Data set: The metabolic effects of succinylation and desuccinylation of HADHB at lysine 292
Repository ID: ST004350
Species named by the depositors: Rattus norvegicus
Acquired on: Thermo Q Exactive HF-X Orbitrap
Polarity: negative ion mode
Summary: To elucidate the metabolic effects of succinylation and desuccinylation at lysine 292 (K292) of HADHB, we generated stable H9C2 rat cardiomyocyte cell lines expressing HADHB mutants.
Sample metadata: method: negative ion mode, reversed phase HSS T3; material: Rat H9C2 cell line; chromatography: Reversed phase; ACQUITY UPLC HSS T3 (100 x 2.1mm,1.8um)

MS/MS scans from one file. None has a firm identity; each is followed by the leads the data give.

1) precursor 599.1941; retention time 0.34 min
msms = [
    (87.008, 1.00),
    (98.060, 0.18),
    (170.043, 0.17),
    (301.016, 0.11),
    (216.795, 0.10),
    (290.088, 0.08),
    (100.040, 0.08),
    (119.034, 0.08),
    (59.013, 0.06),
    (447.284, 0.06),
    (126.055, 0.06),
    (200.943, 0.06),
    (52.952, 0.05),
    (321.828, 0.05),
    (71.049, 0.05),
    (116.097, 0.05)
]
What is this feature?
[M-H]- of C22H36N2O17; a weak lead is alpha-Neu5Ac-(2->8)-Neu5Ac, CC(=O)NC1C(O)CC(OC(CO)C(O)C2OC(O)(C(=O)O)CC(O)C2NC(C)=O)(C(=O)O)OC1C(O)C(O)CO or something close to it. Likely class: Organooxygen compounds. (p = 0.51).
Possible structures for C22H36N2O17 [M-H]- (probability): alpha-Neu5Ac-(2->8)-Neu5Ac, CC(=O)NC1C(O)CC(OC(CO)C(O)C2OC(O)(C(=O)O)CC(O)C2NC(C)=O)(C(=O)O)OC1C(O)C(O)CO, p=30%; alpha-NeuNAc-(2->9)-NeuNAc, CC(=O)NC1C(O)CC(O)(C(=O)O)OC1C(O)C(O)COC1(C(=O)O)CC(O)C(NC(C)=O)C(C(O)C(O)CO)O1, p=19%; CC(=O)NC(C(O)CC(=O)C(=O)O)C(O)C(O)C(CO)OC1(C(=O)O)CC(O)C(NC(C)=O)C(C(O)C(O)CO)O1, p=6%; none of these, p=45%
Peak formulas, by exact mass: m/z 126.055 C6H8NO2-; m/z 119.034 C4H7O4-; m/z 100.040 C4H6NO2-; m/z 98.060 C5H8NO-; m/z 87.008 C3H3O3-; m/z 71.049 C4H7O-; m/z 59.013 C2H3O2-

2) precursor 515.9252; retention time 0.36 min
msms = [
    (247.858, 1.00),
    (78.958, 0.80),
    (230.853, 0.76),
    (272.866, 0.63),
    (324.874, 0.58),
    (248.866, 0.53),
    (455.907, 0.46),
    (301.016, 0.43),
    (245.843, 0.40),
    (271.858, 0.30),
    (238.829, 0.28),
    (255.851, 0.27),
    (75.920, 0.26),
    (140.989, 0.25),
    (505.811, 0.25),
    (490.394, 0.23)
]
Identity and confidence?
Reads as inorganic or metal-containing ion. (p = 0.80)

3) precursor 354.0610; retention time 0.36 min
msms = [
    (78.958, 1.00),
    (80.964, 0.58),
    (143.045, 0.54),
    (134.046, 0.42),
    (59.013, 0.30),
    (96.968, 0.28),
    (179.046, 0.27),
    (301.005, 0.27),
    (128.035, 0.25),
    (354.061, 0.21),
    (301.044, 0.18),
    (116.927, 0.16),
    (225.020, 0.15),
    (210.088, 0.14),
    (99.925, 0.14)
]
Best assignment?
Tentative composition C10H16N3O9S-. (p = 0.58).
Peak formulas, by exact mass: m/z 354.061 precursor; m/z 225.020 C8H7N3O3S-•; m/z 210.088 C9H12N3O3-; m/z 179.046 C8H7N2O3-; m/z 143.045 C5H7N2O3-; m/z 134.046 C4H8NO4-; m/z 128.035 C5H6NO3-; m/z 80.964 HO3S-; m/z 59.013 C2H3O2-

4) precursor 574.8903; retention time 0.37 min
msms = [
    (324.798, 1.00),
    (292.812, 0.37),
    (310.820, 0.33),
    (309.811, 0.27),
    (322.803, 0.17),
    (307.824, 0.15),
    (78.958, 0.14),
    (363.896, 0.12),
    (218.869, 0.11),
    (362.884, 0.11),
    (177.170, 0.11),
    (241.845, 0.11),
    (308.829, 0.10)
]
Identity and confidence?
Reads as inorganic or metal-containing ion. (p = 0.80)

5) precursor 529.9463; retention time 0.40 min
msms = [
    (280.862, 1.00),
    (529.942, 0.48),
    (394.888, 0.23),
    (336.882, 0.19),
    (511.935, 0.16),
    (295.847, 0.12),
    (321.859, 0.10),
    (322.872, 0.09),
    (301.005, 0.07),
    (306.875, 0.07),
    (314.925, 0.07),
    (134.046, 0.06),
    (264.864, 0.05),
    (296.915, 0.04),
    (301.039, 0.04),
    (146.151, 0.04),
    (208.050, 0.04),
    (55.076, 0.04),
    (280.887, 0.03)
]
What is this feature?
Reads as inorganic or metal-containing ion. (p = 0.80)

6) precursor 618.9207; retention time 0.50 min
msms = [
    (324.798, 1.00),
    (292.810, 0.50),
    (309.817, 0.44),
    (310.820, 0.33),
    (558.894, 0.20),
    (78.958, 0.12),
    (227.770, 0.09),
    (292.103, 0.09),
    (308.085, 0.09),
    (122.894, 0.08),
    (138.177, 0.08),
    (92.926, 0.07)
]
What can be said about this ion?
Reads as inorganic or metal-containing ion. (p = 0.80)

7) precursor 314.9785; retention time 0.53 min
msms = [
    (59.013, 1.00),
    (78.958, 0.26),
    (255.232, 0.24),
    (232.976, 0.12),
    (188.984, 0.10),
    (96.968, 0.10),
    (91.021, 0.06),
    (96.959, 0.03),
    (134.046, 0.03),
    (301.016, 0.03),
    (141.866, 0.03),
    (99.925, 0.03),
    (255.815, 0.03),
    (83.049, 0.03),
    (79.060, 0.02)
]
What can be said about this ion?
By mass alone: 59.013 C2H3O2-. Ranked ion formulas (unconfirmed): C6H9N2O9P2- 0.09.

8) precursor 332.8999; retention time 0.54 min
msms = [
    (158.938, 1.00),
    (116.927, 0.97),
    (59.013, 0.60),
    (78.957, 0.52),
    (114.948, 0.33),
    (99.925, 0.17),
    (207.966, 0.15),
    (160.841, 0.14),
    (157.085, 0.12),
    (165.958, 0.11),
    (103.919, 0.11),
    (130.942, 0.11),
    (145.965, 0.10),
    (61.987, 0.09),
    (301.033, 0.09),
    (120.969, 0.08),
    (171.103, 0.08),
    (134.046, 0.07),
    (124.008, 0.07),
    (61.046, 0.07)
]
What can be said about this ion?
Reads as inorganic or metal-containing ion. (p = 0.80)

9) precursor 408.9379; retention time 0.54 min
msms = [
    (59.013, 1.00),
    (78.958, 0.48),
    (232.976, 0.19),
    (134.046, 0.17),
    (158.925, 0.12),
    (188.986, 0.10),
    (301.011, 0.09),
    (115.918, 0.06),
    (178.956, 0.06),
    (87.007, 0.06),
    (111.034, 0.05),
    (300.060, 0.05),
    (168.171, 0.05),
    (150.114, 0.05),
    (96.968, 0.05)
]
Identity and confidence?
Reads as inorganic or metal-containing ion. (p = 0.80)

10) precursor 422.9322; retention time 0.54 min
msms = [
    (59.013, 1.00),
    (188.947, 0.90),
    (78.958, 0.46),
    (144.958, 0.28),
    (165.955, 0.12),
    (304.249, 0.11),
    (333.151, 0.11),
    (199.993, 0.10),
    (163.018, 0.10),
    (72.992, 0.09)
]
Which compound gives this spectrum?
Reads as inorganic or metal-containing ion. (p = 0.80)

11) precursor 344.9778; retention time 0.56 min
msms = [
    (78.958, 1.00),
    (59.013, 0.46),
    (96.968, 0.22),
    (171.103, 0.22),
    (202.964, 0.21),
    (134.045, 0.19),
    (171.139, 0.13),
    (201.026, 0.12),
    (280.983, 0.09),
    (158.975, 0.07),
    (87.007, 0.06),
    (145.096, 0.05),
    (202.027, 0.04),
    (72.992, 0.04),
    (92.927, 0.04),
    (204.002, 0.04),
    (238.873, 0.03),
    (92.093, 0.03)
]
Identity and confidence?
By mass alone: 87.007 C3H3O3-.

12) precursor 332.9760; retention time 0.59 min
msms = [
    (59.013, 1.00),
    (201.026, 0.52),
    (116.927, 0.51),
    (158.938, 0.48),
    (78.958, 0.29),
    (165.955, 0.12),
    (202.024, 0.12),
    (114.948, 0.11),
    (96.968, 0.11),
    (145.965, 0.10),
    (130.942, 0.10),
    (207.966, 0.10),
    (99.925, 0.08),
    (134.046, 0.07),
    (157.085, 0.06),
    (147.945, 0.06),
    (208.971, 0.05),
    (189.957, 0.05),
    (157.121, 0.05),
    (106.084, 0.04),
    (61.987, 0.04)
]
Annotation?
Reads as inorganic or metal-containing ion. (p = 0.65)

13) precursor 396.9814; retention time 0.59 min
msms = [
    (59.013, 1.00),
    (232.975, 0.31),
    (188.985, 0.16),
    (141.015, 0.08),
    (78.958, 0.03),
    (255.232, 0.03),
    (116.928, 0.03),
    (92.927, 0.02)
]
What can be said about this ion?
Reads as inorganic or metal-containing ion. (p = 0.80)

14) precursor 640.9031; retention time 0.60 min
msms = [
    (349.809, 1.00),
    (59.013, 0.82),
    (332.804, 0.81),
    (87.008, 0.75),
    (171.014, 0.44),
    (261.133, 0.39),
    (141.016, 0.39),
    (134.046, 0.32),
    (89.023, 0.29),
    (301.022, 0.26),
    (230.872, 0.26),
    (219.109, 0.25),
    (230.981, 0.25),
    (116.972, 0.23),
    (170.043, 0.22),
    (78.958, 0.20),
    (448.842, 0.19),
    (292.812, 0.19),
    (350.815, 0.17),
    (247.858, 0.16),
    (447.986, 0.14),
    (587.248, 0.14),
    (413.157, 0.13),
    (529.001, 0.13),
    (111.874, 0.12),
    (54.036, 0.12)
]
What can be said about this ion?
By mass alone: 89.023 C3H5O3-, 87.008 C3H3O3-, 59.013 C2H3O2-. Commonly read as 89.023 (lactate), though other structures fit.

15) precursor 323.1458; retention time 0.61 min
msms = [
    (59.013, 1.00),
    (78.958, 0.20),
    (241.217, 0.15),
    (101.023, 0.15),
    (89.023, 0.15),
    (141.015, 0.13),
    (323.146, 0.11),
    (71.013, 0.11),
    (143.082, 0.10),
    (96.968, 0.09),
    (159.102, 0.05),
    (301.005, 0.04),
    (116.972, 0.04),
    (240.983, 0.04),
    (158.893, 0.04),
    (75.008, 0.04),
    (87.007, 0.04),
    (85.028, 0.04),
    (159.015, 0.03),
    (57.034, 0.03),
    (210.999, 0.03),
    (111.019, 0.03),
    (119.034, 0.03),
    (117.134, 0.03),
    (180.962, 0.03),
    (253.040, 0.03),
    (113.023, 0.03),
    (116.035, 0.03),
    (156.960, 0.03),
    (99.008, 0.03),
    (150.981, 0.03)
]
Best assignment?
By mass alone: 143.082 C6H11N2O2-, 101.023 C4H5O3-, 59.013 C2H3O2-. Ranked ion formulas (unconfirmed): C12H23N2O8- 0.11.

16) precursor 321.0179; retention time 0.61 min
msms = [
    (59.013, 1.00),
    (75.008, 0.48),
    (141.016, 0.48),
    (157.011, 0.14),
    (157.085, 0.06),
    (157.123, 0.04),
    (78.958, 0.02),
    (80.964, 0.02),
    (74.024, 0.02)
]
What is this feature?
By mass alone: 75.008 C2H3O3-, 59.013 C2H3O2-.
